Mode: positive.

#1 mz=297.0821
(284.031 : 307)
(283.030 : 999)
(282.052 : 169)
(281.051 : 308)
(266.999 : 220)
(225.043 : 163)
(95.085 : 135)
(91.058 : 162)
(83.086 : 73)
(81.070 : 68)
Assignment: By mass alone: 95.085 C7H11+, 83.086 C6H11+, 81.070 C6H9+. Formula: undetermined. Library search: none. Elutes at 3 s.

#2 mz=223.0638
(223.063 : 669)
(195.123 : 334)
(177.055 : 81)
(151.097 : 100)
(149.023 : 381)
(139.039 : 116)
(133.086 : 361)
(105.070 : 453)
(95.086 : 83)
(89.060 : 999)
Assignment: By mass alone: 105.070 C8H9+, 95.086 C7H11+, 89.060 C4H9O2+. Possible markers: 89.060 (polyethylene glycol unit). Formula: undetermined. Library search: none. Elutes at 3 s.

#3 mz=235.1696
(235.170 : 999) (C15H23O2+ (precursor))
(217.198 : 69)
(180.109 : 30)
(179.107 : 215) (C11H15O2+ (loss of C4H8))
(175.148 : 35) (C13H19+ (loss of C2H4O2))
(138.055 : 47)
(123.044 : 30) (C7H7O2+ (loss of C8H16))
(119.086 : 40) (C9H11+ (loss of C6H12O2))
(117.070 : 90) (C9H9+ (loss of C6H14O2))
(88.022 : 107)
Assignment: Likely formula C15H22O2 ([M+H]+, ion C15H23O2+). Estimated probability 0.83. Elutes at 5 s.
Chance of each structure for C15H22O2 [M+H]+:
3,5-Ditert-butyl-4-hydroxybenzaldehyde, CC(C)(C)c1cc(C=O)cc(C(C)(C)C)c1O, p=0.09
butyl 4-tert-butylbenzoate, CCCCOC(=O)c1ccc(C(C)(C)C)cc1, p=0.04
other, p=0.87

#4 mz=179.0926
(179.093 : 70) (C8H11N4O+ (precursor))
(137.082 : 646) (C6H9N4+ (loss of C2H2O))
(105.034 : 999)
(95.086 : 46)
(95.061 : 154) (C5H7N2+ (loss of C3H4N2O))
(89.060 : 43)
(88.022 : 97)
Assignment: Ion formula probably C8H11N4O+. Estimated probability 0.82. Elutes at 6 s.

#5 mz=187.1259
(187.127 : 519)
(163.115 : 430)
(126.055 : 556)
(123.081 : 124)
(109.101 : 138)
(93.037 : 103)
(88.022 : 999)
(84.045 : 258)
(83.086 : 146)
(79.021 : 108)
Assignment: Ion formula C9H19N2S+; adduct and structure open. A better scan would help confirm this. Elutes at 6 s.

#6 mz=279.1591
(204.044 : 43)
(167.034 : 90) (C8H7O4+ (loss of C8H16))
(150.027 : 108)
(149.024 : 999) (C8H5O3+ (loss of C8H18O))
Assignment: [M+H]+ of C16H22O4; best candidate, uncertain: MEHP, CCCCC(CC)COC(=O)c1ccccc1C(=O)O. Likely class: Benzene and substituted derivatives. Estimated probability 0.64. Elutes at 7 s.
Chance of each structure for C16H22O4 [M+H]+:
MEHP, CCCCC(CC)COC(=O)c1ccccc1C(=O)O, p=0.64
Octyl hydrogen phthalate, CCCCCCCCOC(=O)c1ccccc1C(=O)O, p=0.04
other, p=0.32

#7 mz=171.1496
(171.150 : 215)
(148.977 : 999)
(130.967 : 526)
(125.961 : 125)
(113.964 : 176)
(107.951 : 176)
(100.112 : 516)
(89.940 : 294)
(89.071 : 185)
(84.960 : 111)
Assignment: Ion formula C9H19N2O+; adduct and structure open. A better scan would help confirm this. Some main peaks are unassigned, so the spectrum may be mixed. Elutes at 8 s.

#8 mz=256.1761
(240.153 : 120)
(239.149 : 892) (C10H23O6+ (loss of NH3))
(232.928 : 75)
(213.923 : 49)
(177.112 : 98) (C8H17O4+ from *CCOCCOCCOCCO)
(163.076 : 56)
(151.097 : 62) (C6H15O4+ from *OCCOCCOCCO)
(140.069 : 96)
(133.086 : 734) (C6H13O3+ from *CCOCCOCCO)
(89.060 : 999) (C4H9O2+ from *CCOCCO)
Assignment: [M+NH4]+ of C10H22O6, probably pentaethylene glycol, OCCOCCOCCOCCOCCO. Likely class: Organooxygen compounds. Estimated probability 0.89. Elutes at 10 s.
Chance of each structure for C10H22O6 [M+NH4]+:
pentaethylene glycol, OCCOCCOCCOCCOCCO, p=0.89
other, p=0.11

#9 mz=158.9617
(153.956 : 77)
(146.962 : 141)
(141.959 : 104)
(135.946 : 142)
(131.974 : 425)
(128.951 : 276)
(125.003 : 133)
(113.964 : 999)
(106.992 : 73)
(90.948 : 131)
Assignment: Likely inorganic or metal-containing ion. Estimated probability 0.80. Elutes at 11 s.

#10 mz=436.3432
(191.070 : 67) (C11H11O3+)
(167.034 : 195) (C8H7O4+)
(150.027 : 71)
(149.024 : 999) (C8H5O3+)
Assignment: Likely formula C26H42O4 ([M+NH4]+, ion C26H46NO4+). Likely class: Benzene and substituted derivatives. Estimated probability 0.82. Elutes at 11 s.
Chance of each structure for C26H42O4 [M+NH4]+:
Dinonyl phthalate, CCCCCCCCCOC(=O)c1ccccc1C(=O)OCCCCCCCCC, p=0.10
dinonan-2-yl benzene-1,3-dicarboxylate, CCCCCCCC(C)OC(=O)c1cccc(C(=O)OC(C)CCCCCCC)c1, p=0.03
Di(2,6-dimethyl-4-heptyl) phthalate, CC(C)CC(CC(C)C)OC(=O)c1ccccc1C(=O)OC(CC(C)C)CC(C)C, p=0.03
other, p=0.84

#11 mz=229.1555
(229.156 : 202) (C11H21N2O3+ (precursor))
(211.111 : 85)
(181.951 : 78)
(163.940 : 170)
(149.060 : 617)
(141.103 : 82) (C7H13N2O+ (loss of C4H8O2))
(130.087 : 180) (C6H12NO2+ (loss of C5H9NO))
(116.071 : 999) (C5H10NO2+ (loss of C6H11NO))
(105.034 : 164) (C7H5O+ (loss of C4H16N2O2))
(86.097 : 576) (C5H12N+ (loss of C6H9NO3))
Assignment: Likely formula C11H20N2O3 ([M+H]+, ion C11H21N2O3+). Likely class: Carboxylic acids and derivatives. Estimated probability 0.87. Elutes at 11 s.
Chance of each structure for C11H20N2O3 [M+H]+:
H-Ile-Pro-OH, CCC(C)C(N)C(=O)N1CCCC1C(=O)O, p=0.11
Leucylproline, CC(C)CC(N)C(=O)N1CCCC1C(=O)O, p=0.10
other, p=0.79

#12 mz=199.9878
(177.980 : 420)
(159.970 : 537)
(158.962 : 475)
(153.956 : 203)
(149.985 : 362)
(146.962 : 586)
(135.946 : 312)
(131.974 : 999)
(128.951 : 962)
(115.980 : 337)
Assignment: Likely inorganic or metal-containing ion. Estimated probability 0.80. Elutes at 11 s.

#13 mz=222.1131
(222.113 : 999) (C12H16NO3+ (precursor))
(178.123 : 403) (C11H16NO+ (loss of CO2))
(163.039 : 141) (C9H7O3+ (loss of C3H9N))
(149.024 : 114) (C8H5O3+ (loss of C4H11N))
(135.044 : 108) (C8H7O2+ (loss of C4H9NO))
(133.086 : 69)
(119.049 : 391) (C8H7O+ (loss of C4H9NO2))
(91.054 : 109) (C7H7+ (loss of C5H9NO3))
(90.977 : 165)
(89.060 : 176)
Assignment: Ion formula probably C12H16NO3+. Estimated probability 0.64. Elutes at 12 s.

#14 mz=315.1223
(150.063 : 107)
(149.060 : 999) (C9H9O2+ from *CCOC(=O)c1ccccc1)
(105.034 : 147) (C7H5O+ benzoyl)
Assignment: [M+H]+ of C18H18O5, probably Diethylene glycol dibenzoate, O=C(OCCOCCOC(=O)c1ccccc1)c1ccccc1. Estimated probability 0.84. Elutes at 13 s.
Chance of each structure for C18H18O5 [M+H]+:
Diethylene glycol dibenzoate, O=C(OCCOCCOC(=O)c1ccccc1)c1ccccc1, p=0.84
other, p=0.16

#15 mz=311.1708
(283.175 : 120) (C12H27O7+ (loss of CO))
(244.095 : 48)
(239.149 : 107) (C10H23O6+ (loss of C3H4O2))
(177.113 : 90) (C8H17O4+ (loss of C5H10O4))
(133.086 : 546) (C6H13O3+ (loss of C7H14O5))
(89.060 : 999) (C4H9O2+)
(87.044 : 44) (C4H7O2+)
Assignment: [M+H]+ of C13H26O8; best candidate, uncertain: O=COCCOCCOCCOCCOCCOCCO. Estimated probability 0.57. Elutes at 13 s.
Chance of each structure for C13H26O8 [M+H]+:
O=COCCOCCOCCOCCOCCOCCO, p=0.57
other, p=0.43

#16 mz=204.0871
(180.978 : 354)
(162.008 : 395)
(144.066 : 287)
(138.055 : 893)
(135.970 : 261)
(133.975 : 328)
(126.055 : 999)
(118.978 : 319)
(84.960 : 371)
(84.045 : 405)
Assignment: Tentatively N-acetylglucosamine, CC(=O)NC1C(O)OC(CO)C(O)C1O or a related isomer (C8H15NO6, [M+H-H2O]+). Some main peaks are unassigned, so the spectrum may be mixed. Elutes at 15 s.

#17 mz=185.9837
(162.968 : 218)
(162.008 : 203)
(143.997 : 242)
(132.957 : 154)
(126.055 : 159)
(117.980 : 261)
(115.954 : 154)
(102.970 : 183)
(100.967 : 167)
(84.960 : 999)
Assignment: Likely inorganic or metal-containing ion. Estimated probability 0.80. Elutes at 16 s.

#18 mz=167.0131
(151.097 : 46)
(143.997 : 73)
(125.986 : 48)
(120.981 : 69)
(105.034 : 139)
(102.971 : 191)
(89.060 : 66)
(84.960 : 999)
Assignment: Likely inorganic or metal-containing ion. Estimated probability 0.80. Elutes at 16 s.

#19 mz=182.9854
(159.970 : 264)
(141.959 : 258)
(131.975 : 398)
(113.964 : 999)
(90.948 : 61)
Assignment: Likely inorganic or metal-containing ion. Estimated probability 0.80. Elutes at 17 s.

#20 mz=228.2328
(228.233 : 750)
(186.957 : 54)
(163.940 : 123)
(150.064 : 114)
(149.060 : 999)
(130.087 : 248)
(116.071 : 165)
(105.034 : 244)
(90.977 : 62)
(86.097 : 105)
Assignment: Ion formula probably C14H30NO+. A better scan would help confirm this. Some main peaks are unassigned, so the spectrum may be mixed. Elutes at 19 s.

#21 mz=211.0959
(195.123 : 176)
(150.063 : 120)
(149.060 : 999) (C9H9O2+ (loss of C2H6O2))
(133.086 : 115)
(106.037 : 49)
(105.034 : 517) (C7H5O+ (loss of C4H10O3))
(89.060 : 180) (C4H9O2+ (loss of C7H6O2))
(87.044 : 60) (C4H7O2+ (loss of C7H8O2))
Assignment: [M+H]+ of C11H14O4; best candidate, uncertain: 2-(2-Hydroxyethoxy)ethyl benzoate, O=C(OCCOCCO)c1ccccc1. Likely class: Benzene and substituted derivatives. A better scan would help confirm this. Estimated probability 0.69. Elutes at 19 s.
Chance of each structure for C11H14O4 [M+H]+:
2-(2-Hydroxyethoxy)ethyl benzoate, O=C(OCCOCCO)c1ccccc1, p=0.69
other, p=0.31

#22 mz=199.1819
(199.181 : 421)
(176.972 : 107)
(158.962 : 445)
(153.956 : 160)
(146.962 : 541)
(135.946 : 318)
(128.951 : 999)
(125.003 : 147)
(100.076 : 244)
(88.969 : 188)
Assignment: Ion formula probably C11H23N2O+. A better scan would help confirm this. Some main peaks are unassigned, so the spectrum may be mixed. Elutes at 19 s.

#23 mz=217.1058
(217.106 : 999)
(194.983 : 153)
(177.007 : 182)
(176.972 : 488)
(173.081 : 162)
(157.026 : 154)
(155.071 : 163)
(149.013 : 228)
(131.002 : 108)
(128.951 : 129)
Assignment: Ion formula probably C9H14N4NaO+. A better scan would help confirm this. Some main peaks are unassigned, so the spectrum may be mixed. Elutes at 20 s.

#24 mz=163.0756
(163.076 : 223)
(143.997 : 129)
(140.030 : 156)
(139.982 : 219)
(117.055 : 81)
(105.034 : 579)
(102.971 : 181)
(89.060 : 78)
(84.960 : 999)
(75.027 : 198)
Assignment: Ion formula probably C10H11O2+. Possibly formed in the source. Some main peaks are unassigned, so the spectrum may be mixed. Elutes at 20 s.

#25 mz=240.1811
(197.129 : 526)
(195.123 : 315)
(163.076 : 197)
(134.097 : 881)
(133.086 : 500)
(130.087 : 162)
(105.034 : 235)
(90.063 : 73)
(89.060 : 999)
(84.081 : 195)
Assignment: Ion formula C10H26NO5+; adduct and structure open. A better scan would help confirm this. Some main peaks are unassigned, so the spectrum may be mixed. Elutes at 23 s.

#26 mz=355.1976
(327.202 : 80) (C14H31O8+ (loss of CO))
(308.197 : 63)
(283.174 : 65) (C12H27O7+ (loss of C3H4O2))
(249.185 : 60)
(177.112 : 109) (C8H17O4+ (loss of C7H14O5))
(156.077 : 74)
(133.086 : 491) (C6H13O3+)
(110.071 : 164)
(89.060 : 999) (C4H9O2+)
(84.081 : 82)
Assignment: Ion formula probably C15H31O9+. A better scan would help confirm this. Estimated probability 0.68. Elutes at 24 s.
Chance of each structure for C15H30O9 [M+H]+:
O=COCCOCCOCCOCCOCCOCCOCCO (in silico), p=0.14
other, p=0.86

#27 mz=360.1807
(343.187 : 302)
(325.176 : 407)
(307.165 : 644)
(218.139 : 152) (C10H20NO4+ (loss of C10H6O))
(200.129 : 999) (C10H18NO3+ (loss of C10H8O2))
(164.107 : 183) (C10H14NO+ (loss of C10H12O4))
(163.076 : 435) (C10H11O2+ (loss of C10H15NO3))
(116.071 : 136)
(105.034 : 197) (C7H5O+)
(86.097 : 175)
Assignment: Ion formula C20H26NO5+; adduct and structure open. Likely class: Benzene and substituted derivatives. A better scan would help confirm this. Estimated probability 0.94. Elutes at 26 s.

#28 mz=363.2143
(345.202 : 100) (C16H29N2O6+ (loss of H2O))
(310.184 : 236)
(309.181 : 999) (C16H25N2O4+ (loss of 3 H2O))
(308.168 : 145)
(241.155 : 77) (C12H21N2O3+ (loss of C4H10O4))
(201.132 : 145)
(200.128 : 137) (C10H18NO3+ (loss of C6H13NO4))
(186.113 : 352) (C9H16NO3+ (loss of C7H15NO4))
(152.107 : 108) (C9H14NO+)
(150.092 : 361) (C9H12NO+)
Assignment: Likely formula C16H30N2O7 ([M+H]+, ion C16H31N2O7+). Estimated probability 0.73. Elutes at 29 s.

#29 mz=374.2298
(261.145 : 177) (C11H21N2O5+ (loss of C6H11NO))
(227.176 : 244) (C12H23N2O2+ (loss of C5H9NO4))
(200.184 : 69)
(199.181 : 547) (C11H23N2O+ (loss of C6H9NO5))
(148.061 : 131) (C5H10NO4+)
(129.103 : 103) (C6H13N2O+)
(89.060 : 77) (C4H9O2+)
(87.100 : 58)
(86.097 : 999) (C5H12N+)
(84.081 : 66) (C5H10N+)
Assignment: Tentatively Ile-Ile-Glu, CCC(C)C(N)C(=O)NC(C(=O)NC(CCC(=O)O)C(=O)O)C(C)CC or a related isomer (C17H31N3O6, [M+H]+). Estimated probability 0.51. Elutes at 32 s.
Chance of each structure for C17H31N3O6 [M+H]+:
Ile-Ile-Glu, CCC(C)C(N)C(=O)NC(C(=O)NC(CCC(=O)O)C(=O)O)C(C)CC, p=0.16
Leu-Leu-Glu, CC(C)CC(N)C(=O)NC(CC(C)C)C(=O)NC(CCC(=O)O)C(=O)O, p=0.10
Ile-Leu-Glu, CCC(C)C(N)C(=O)NC(CC(C)C)C(=O)NC(CCC(=O)O)C(=O)O, p=0.07
Leu-Ile-Glu, CCC(C)C(NC(=O)C(N)CC(C)C)C(=O)NC(CCC(=O)O)C(=O)O, p=0.05
other, p=0.62

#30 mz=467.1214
(467.123 : 999) (C15H29N2NaO9PS+ (precursor))
(396.041 : 55)
(387.157 : 175) (C15H28N2NaO6S+ (loss of HPO3))
(378.029 : 64)
(370.149 : 114)
(369.146 : 667) (C15H26N2NaO5S+ (loss of H3PO4))
(347.164 : 238) (C13H28N2NaO5S+ (loss of C2HO4P))
(313.082 : 240)
(257.095 : 256)
(86.097 : 120) (C5H12N+)
Assignment: Likely formula C15H29N2O9PS ([M+Na]+, ion C15H29N2NaO9PS+). Likely class: Carboxylic acids and derivatives. Another ion of the same compound would help confirm this. Estimated probability 0.88. Elutes at 38 s.

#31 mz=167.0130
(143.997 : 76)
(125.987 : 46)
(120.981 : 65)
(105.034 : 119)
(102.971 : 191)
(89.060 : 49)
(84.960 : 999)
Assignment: Likely inorganic or metal-containing ion. Estimated probability 0.80. Elutes at 40 s.

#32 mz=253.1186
(219.123 : 76)
(209.065 : 94)
(208.061 : 639) (C10H10NO4+ (loss of C2H7N))
(190.050 : 415) (C10H8NO3+ (loss of C2H9NO))
(163.059 : 105)
(162.055 : 999) (C9H8NO2+ (loss of C3H9NO2))
(131.071 : 110) (C6H11O3+ (loss of C6H6N2O))
(104.107 : 331)
(103.039 : 78) (C4H7O3+ (loss of C8H10N2O))
(87.044 : 506) (C4H7O2+ (loss of C8H10N2O2))
Assignment: Likely formula C12H13NO4 ([M+NH4]+, ion C12H17N2O4+). Estimated probability 0.82. Elutes at 41 s.

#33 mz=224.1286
(224.129 : 999) (C12H18NO3+ (precursor))
(206.045 : 160)
(200.972 : 94)
(178.050 : 149)
(165.055 : 350) (C9H9O3+ (loss of C3H9N))
(160.040 : 94)
(155.975 : 97)
(141.959 : 95)
(121.065 : 167) (C8H9O+ (loss of C4H9NO2))
(93.070 : 205) (C7H9+ (loss of C5H9NO3))
Assignment: Ion formula probably C12H18NO3+. Estimated probability 0.80. Elutes at 41 s.

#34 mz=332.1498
(282.029 : 202)
(264.018 : 211)
(150.063 : 105)
(149.060 : 999) (C9H9O2+ (loss of C9H13NO3))
(105.034 : 82) (C7H5O+)
Assignment: Ion formula probably C18H22NO5+. Another ion of the same compound would help confirm this. Estimated probability 0.75. Elutes at 42 s.

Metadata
Instrument: Q Exactive
Run type: blank
Method: C18 UHPLC, Q Exactive, positive mode
Title: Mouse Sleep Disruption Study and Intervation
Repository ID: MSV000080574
